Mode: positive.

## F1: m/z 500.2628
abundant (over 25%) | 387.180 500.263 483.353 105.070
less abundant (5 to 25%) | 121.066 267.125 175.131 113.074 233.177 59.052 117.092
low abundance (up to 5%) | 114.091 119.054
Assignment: Fragments with one fitting formula: 117.092 C6H13O2+, 105.070 C8H9+. It comes off at 0.5 min.

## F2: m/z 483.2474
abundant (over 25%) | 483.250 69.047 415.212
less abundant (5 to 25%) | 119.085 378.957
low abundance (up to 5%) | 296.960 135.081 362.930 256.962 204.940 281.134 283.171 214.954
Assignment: Fragments with one fitting formula: 135.081 C9H11O+, 119.085 C9H11+. It comes off at 0.8 min.

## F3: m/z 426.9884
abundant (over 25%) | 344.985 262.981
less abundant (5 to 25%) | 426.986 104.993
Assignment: Likely inorganic or metal-containing ion. It comes off at 0.4 min.

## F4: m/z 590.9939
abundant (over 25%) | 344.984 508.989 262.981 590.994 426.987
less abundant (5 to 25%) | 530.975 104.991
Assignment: Likely inorganic or metal-containing ion. It comes off at 0.4 min.

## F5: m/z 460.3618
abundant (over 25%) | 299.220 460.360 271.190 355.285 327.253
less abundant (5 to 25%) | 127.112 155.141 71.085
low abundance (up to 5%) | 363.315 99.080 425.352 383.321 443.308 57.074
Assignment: Formula candidates: C25H50NO6+ 0.67. If C25H50NO6+: main product ions: 355.285 C21H39O4+, 327.253 C19H35O4+, 299.220 C17H31O4+, 271.190 C15H27O4+, 127.112 C8H15O+, 99.080 C6H11O+, 71.085 C5H11+. It comes off at 1.0 min.

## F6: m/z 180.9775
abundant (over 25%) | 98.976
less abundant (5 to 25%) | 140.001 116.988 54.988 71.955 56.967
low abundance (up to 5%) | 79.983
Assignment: Likely inorganic or metal-containing ion. It comes off at 0.1 min.

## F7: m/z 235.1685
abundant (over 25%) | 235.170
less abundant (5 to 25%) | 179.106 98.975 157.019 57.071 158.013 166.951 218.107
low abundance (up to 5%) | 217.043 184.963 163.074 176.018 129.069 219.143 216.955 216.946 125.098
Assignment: Likely formula C15H22O2 ([M+H]+, ion C15H23O2+). It comes off at 1.0 min.

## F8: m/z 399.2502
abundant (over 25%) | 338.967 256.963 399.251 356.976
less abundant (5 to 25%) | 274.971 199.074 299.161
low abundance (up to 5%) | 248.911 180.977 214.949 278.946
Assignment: Best ion formula, uncertain: C18H40O7P+. Much of the strong signal is not assigned to this ion. It comes off at 0.9 min.

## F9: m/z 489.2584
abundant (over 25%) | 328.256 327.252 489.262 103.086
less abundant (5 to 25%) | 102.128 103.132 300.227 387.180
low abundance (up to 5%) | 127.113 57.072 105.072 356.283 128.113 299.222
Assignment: Fragments with one fitting formula: 103.086 C4H11N2O+, 102.128 C6H16N+. It comes off at 0.5 min.

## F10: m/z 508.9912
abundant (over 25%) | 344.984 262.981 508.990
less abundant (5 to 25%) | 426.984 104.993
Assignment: Likely inorganic or metal-containing ion. It comes off at 0.4 min.

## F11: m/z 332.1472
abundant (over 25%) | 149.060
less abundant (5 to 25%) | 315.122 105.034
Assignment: Likely Diethylene glycol dibenzoate, O=C(OCCOCCOC(=O)c1ccccc1)c1ccccc1 (C18H18O5, [M+NH4]+). Likely class: Benzene and substituted derivatives. It comes off at 0.7 min.
Peaks:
  315.122 C18H19O5+ (loss of NH3)
  149.060 C9H9O2+ (piece *CCOC(=O)c1ccccc1)
  105.034 C7H5O+ benzoyl
Chance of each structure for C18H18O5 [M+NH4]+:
  Diethylene glycol dibenzoate, O=C(OCCOCCOC(=O)c1ccccc1)c1ccccc1 (0.87)
  something else (0.13)

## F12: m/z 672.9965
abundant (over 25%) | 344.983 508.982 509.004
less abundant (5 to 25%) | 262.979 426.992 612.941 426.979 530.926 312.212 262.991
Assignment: Likely inorganic or metal-containing ion. It comes off at 0.4 min.

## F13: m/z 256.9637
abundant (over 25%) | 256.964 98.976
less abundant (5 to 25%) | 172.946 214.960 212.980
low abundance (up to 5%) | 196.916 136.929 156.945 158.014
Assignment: Likely inorganic or metal-containing ion. It comes off at 0.9 min.

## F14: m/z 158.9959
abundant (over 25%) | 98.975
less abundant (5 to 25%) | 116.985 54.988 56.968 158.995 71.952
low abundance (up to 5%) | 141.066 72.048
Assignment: Likely inorganic or metal-containing ion. It comes off at 0.1 min.

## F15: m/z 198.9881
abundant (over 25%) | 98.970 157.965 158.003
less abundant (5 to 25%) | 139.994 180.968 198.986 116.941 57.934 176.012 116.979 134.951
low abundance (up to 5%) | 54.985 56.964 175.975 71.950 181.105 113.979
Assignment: Likely inorganic or metal-containing ion. It comes off at 0.2 min.

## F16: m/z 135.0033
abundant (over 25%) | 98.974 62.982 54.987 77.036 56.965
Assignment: Likely inorganic or metal-containing ion. It comes off at 0.4 min.

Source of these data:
Run details: material: lipid standards; method: positive mode; run type: standard
Title: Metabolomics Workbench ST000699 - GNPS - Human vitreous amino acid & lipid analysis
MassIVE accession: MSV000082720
